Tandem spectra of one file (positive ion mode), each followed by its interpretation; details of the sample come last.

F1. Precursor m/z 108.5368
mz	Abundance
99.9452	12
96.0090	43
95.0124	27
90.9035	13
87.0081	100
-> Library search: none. No confident formula. Observed at 120 s.

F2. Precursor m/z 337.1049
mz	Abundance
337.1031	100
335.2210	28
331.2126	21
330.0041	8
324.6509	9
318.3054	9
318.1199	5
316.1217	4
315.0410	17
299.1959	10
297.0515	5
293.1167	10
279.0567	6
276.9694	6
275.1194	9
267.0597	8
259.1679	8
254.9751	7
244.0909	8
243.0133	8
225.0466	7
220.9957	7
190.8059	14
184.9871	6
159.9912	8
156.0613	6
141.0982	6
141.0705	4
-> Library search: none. No confident formula. Mass differences fit CO2 to 293.1167. Observed at 296 s.

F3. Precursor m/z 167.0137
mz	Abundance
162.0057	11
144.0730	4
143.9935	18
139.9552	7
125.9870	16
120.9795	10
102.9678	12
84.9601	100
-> Likely manganese adduct ion: MnC6H10NO+. Observed at 552 s.

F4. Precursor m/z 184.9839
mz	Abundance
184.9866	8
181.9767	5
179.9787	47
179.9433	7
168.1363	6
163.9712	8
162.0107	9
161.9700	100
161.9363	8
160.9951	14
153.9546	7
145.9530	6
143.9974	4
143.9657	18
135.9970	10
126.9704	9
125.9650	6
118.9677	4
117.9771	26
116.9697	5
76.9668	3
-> Reads as inorganic or metal-containing ion. A better scan would help confirm this. Observed at 607 s.

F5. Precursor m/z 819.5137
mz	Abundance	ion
817.5464	5
817.5004	5
708.1355	4
647.4988	6
633.8612	4
633.4619	4
632.4792	5
579.4384	5
482.2994	4
400.0648	5
386.2723	14
386.2179	4
385.2723	54
338.2761	25
337.7239	5
337.2749	100	C21H37O3+
263.2255	6
257.2220	5
239.2399	4
221.2063	5
217.1276	4
195.0018	7
184.0736	15
175.1138	5
161.1307	6
159.1183	4
153.1250	6
111.0076	6	C5H3O3+
-> Ion formula probably C46H76O10P+. Observed at 670 s.

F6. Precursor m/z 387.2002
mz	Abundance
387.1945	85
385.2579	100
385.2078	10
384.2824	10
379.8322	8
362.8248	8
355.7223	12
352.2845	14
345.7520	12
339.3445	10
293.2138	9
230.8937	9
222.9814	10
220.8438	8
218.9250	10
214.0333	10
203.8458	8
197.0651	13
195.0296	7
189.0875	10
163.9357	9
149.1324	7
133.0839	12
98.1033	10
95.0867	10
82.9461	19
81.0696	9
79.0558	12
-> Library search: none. No confident formula. Observed at 754 s.

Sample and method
Sample origin: Mus musculus
Acquired on: maXis
Run details: material: feces; treatment: Streptococcus with saline
Data set: CalTech murine model autism study
Accession: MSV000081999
